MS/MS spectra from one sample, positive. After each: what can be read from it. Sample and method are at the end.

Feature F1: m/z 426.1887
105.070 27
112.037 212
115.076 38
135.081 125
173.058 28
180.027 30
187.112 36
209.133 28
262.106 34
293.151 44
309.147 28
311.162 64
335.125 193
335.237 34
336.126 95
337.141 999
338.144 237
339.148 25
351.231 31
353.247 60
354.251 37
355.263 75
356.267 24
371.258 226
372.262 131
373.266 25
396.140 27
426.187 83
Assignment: Likely formula C22H29NO6 ([M+Na]+, ion C22H29NNaO6+). This scan alone may not settle the call. Confidence 0.83. Elutes at 9.7 min.
Peak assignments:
- 112.037 C3H7NNaO2+
- 135.081 C9H11O+
- 311.162 C18H24NaO3+
- 335.125 C19H20NaO4+
- 337.141 C19H22NaO4+
- 426.187 C22H29NNaO6+ (precursor)

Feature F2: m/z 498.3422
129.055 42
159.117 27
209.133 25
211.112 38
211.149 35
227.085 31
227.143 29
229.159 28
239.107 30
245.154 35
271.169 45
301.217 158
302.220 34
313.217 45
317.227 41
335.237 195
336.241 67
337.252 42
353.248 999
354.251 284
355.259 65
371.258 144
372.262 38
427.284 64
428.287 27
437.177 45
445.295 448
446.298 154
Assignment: Likely formula C27H44O7 ([M+NH4]+, ion C27H48NO7+). Class: Steroids and steroid derivatives. Confidence 0.90. Elutes at 9.0 min.
Possible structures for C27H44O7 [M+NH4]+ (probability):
- CC(CCC(=O)OCC(O)CO)C1CCC2C3C(=O)CC4CC(O)CCC4(C)C3CC(O)C12C (in silico), p=20%
- none of these, p=80%
Peak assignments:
- 129.055 C6H9O3+
- 271.169 C18H23O2+
- 335.237 C24H31O+
- 353.248 C24H33O2+
- 371.258 C24H35O3+
- 427.284 C27H39O4+
- 445.295 C27H41O5+

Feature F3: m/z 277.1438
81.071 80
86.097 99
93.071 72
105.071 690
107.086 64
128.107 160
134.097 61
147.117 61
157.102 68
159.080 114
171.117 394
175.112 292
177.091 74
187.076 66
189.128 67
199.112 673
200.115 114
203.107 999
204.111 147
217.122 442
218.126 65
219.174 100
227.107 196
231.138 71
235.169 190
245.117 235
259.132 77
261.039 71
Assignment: Likely formula C16H20O4 ([M+H]+, ion C16H21O4+). Confidence 0.76. Elutes at 9.9 min.
Peak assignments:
- 81.071 C6H9+
- 93.071 C7H9+
- 105.071 C8H9+
- 107.086 C8H11+
- 147.117 C11H15+
- 157.102 C12H13+
- 159.080 C11H11O+
- 171.117 C13H15+
- 175.112 C12H15O+
- 177.091 C11H13O2+
- 187.076 C12H11O2+
- 189.128 C13H17O+
- 199.112 C14H15O+
- 203.107 C13H15O2+
- 217.122 C14H17O2+
- 227.107 C15H15O2+
- 231.138 C15H19O2+
- 245.117 C15H17O3+

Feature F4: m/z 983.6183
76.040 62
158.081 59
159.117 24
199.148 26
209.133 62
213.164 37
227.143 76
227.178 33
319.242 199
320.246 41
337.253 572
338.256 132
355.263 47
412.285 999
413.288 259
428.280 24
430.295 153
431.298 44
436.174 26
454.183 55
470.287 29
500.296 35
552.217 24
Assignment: Small ions: 158.081 C7H12NO3+, 76.040 C2H6NO2+. Elutes at 9.6 min.

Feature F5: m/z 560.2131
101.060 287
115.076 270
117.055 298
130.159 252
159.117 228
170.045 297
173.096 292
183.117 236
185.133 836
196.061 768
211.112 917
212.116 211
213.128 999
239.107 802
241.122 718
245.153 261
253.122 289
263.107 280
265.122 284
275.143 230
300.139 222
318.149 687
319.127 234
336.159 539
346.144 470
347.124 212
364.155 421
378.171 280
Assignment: Tentative formulas, best first: C28H34NO11+, score 0.63. Under C28H34NO11+: fragments: 378.171 C23H24NO4+, 364.155 C22H22NO4+, 346.144 C22H20NO3+, 336.159 C21H22NO3+, 318.149 C21H20NO2+, 300.139 C21H18NO+, 263.107 C18H15O2+, 245.153 C16H21O2+, 241.122 C16H17O2+, 239.107 C16H15O2+, 213.128 C15H17O+, 211.112 C15H15O+, 196.061 C9H10NO4+, 185.133 C14H17+, 183.117 C14H15+, 173.096 C12H13O+, 170.045 C7H8NO4+, 159.117 C12H15+, 130.159 C8H20N+, 117.055 C5H9O3+, 115.076 C6H11O2+, 101.060 C5H9O2+. Elutes at 10.0 min.

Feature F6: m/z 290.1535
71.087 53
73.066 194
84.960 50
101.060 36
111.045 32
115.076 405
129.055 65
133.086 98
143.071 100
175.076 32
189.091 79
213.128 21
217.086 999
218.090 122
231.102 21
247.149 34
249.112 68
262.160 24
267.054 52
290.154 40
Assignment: Ion formula probably C20H20NO+. May be an in-source fragment. Much of the strong signal is not assigned to this ion. Elutes at 9.3 min.

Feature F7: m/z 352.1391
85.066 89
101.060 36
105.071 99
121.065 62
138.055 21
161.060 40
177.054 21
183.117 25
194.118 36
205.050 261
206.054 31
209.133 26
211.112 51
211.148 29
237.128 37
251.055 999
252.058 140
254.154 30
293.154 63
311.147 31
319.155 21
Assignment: Tentative formulas, best first: C17H22NO7+, score 0.68. Under C17H22NO7+: fragments: 251.055 C12H11O6+, 211.112 C15H15O+, 205.050 C11H9O4+, 161.060 C10H9O2+, 121.065 C8H9O+, 105.071 C8H9+, 85.066 C5H9O+. Elutes at 10.1 min.

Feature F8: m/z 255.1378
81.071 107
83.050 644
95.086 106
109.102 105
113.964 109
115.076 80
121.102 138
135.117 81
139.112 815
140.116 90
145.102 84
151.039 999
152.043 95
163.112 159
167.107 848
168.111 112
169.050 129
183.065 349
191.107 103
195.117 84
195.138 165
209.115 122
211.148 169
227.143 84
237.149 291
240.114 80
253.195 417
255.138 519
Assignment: Ion formula probably C17H19O2+. Confidence 0.83. Elutes at 10.2 min.
Peak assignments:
- 81.071 C6H9+
- 83.050 C5H7O+
- 95.086 C7H11+
- 109.102 C8H13+
- 115.076 C6H11O2+
- 121.102 C9H13+
- 135.117 C10H15+
- 139.112 C9H15O+
- 145.102 C11H13+
- 163.112 C11H15O+
- 167.107 C10H15O2+
- 191.107 C12H15O2+
- 195.117 C15H15+
- 211.148 C16H19+
- 227.143 C16H19O+
- 255.138 C17H19O2+ (precursor)

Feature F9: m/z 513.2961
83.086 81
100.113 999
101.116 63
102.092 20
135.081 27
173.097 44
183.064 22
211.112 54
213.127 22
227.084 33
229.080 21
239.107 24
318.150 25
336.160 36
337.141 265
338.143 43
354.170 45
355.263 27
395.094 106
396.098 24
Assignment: Small ions: 100.113 C6H14N+, 83.086 C6H11+. Elutes at 9.8 min.

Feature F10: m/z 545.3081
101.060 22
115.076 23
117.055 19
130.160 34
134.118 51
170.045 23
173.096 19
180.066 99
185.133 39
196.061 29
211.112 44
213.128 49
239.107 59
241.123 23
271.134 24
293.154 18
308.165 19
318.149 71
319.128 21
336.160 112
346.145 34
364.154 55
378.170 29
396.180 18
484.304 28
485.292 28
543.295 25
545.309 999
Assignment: Composition C29H46NaO8+; not identified further. Another ion of the same compound would help confirm this. Elutes at 9.9 min.

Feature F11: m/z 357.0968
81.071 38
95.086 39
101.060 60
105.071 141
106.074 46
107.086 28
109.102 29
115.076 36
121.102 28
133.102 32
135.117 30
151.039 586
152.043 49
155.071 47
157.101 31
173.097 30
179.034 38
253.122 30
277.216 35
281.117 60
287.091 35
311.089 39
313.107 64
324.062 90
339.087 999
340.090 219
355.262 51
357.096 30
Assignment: Likely formula C19H16O7 ([M+H]+, ion C19H17O7+). Confidence 0.84. Elutes at 10.0 min.
Peak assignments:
- 101.060 C5H9O2+
- 105.071 C8H9+
- 151.039 C8H7O3+
- 155.071 C8H11O3+
- 313.107 C18H17O5+
- 339.087 C19H15O6+
- 357.096 C19H17O7+ (precursor)

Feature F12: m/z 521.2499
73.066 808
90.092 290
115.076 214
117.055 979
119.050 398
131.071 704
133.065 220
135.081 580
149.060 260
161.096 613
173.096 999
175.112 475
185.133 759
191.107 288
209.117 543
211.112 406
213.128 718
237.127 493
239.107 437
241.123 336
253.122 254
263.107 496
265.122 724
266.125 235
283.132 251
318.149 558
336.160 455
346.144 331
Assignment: Small ions: 135.081 C9H11O+, 131.071 C6H11O3+, 117.055 C5H9O3+, 115.076 C6H11O2+, 90.092 C4H12NO+. Elutes at 10.1 min.

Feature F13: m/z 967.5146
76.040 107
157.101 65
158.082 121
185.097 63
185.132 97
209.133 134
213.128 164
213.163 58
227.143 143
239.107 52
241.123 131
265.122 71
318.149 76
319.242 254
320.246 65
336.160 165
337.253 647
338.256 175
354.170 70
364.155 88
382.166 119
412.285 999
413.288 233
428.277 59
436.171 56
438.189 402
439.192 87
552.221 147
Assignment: Small ions: 158.082 C7H12NO3+, 157.101 C12H13+, 76.040 C2H6NO2+. Elutes at 9.3 min.

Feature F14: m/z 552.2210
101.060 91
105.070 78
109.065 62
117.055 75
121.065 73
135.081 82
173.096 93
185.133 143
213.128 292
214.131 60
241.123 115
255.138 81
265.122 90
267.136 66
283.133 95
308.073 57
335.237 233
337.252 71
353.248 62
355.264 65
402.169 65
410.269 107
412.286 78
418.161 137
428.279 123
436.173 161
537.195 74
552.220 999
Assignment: Small ions: 135.081 C9H11O+, 121.065 C8H9O+, 117.055 C5H9O3+, 109.065 C7H9O+, 105.070 C8H9+, 101.060 C5H9O2+. Elutes at 10.2 min.

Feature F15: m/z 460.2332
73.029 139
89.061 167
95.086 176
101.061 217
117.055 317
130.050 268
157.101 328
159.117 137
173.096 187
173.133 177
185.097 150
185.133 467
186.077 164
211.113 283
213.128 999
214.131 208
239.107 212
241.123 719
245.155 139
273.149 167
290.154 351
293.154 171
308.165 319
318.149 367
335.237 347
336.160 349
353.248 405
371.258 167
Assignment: [M+H]+ of C25H33NO7; a weak lead is Lankacidin C, CC(=O)C(=O)NC1C=C(C)C=CC(O)CC=C(C)C=CC(O)CC2OC(=O)C1(C)C(=O)C2C or something close to it. Confidence 0.58. Elutes at 10.0 min.
Possible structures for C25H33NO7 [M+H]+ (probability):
- Lankacidin C, CC(=O)C(=O)NC1C=C(C)C=CC(O)CC=C(C)C=CC(O)CC2OC(=O)C1(C)C(=O)C2C, p=43%
- none of these, p=57%
Peak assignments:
- 73.029 C3H5O2+
- 95.086 C7H11+
- 101.061 C5H9O2+
- 117.055 C5H9O3+
- 130.050 C5H8NO3+
- 157.101 C12H13+
- 159.117 C12H15+
- 173.096 C12H13O+
- 173.133 C13H17+
- 185.097 C13H13O+
- 185.133 C14H17+
- 186.077 C8H12NO4+
- 211.113 C15H15O+
- 213.128 C15H17O+
- 239.107 C16H15O2+
- 241.123 C16H17O2+
- 245.155 C16H21O2+
- 273.149 C17H21O3+
- 293.154 C20H21O2+
- 308.165 C20H22NO2+
- 335.237 C24H31O+
- 353.248 C24H33O2+

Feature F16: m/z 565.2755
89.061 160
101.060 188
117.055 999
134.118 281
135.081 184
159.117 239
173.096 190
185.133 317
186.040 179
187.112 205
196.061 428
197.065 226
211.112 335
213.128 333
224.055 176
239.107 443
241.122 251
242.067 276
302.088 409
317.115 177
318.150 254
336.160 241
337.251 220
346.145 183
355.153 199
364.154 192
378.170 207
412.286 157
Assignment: Ion formula probably C28H41N2O10+. Another ion of the same compound would help confirm this. Confidence 0.83. Elutes at 9.9 min.
Peak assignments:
- 89.061 C4H9O2+
- 101.060 C5H9O2+
- 117.055 C5H9O3+
- 134.118 C6H16NO2+
- 135.081 C9H11O+
- 159.117 C12H15+
- 173.096 C12H13O+
- 185.133 C14H17+
- 186.040 C7H8NO5+
- 187.112 C13H15O+
- 196.061 C9H10NO4+
- 211.112 C15H15O+
- 213.128 C15H17O+
- 224.055 C10H10NO5+
- 239.107 C16H15O2+
- 241.122 C16H17O2+
- 242.067 C10H12NO6+
- 302.088 C12H16NO8+
- 317.115 C16H17N2O5+
- 337.251 C19H33N2O3+
- 364.154 C19H24O7+•
- 378.170 C20H26O7+•
- 412.286 C26H38NO3+

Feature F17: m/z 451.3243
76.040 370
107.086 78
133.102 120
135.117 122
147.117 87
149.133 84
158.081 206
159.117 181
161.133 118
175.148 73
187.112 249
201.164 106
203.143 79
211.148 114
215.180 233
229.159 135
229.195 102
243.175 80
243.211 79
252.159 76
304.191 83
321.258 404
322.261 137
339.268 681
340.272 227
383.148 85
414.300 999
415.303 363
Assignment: Likely Glycoursodeoxycholic acid, CC(CCC(=O)NCC(=O)O)C1CCC2C3C(O)CC4CC(O)CCC4(C)C3CCC12C (C26H43NO5, [M+H]+). The selected precursor is its M+1 isotope peak. Confidence 0.78. Elutes at 9.4 min.

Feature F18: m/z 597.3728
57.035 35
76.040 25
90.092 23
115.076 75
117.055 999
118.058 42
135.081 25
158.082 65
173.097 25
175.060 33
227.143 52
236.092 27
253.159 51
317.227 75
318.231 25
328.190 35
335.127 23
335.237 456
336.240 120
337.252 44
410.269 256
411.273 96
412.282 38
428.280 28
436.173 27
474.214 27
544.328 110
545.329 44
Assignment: Small ions: 158.082 C7H12NO3+, 117.055 C5H9O3+, 115.076 C6H11O2+. Elutes at 9.3 min.

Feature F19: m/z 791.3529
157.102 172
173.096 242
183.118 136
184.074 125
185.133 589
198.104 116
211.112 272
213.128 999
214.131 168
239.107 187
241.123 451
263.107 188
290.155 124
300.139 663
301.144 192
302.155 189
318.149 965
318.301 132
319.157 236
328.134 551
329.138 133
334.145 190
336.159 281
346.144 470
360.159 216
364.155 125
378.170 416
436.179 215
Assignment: Small ions: 157.102 C12H13+. Elutes at 9.6 min.

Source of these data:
Organism or sample type: Fusarium fujikuroi
Instrument: Q Exactive
Treatment: conditioned medium of R. solanacearum ΔrmyA mutant (no ralsolamycin)
Medium: low-nitrogen ICI medium (6 mM NH4NO3)
Material: culture extract
Study: Fusarium
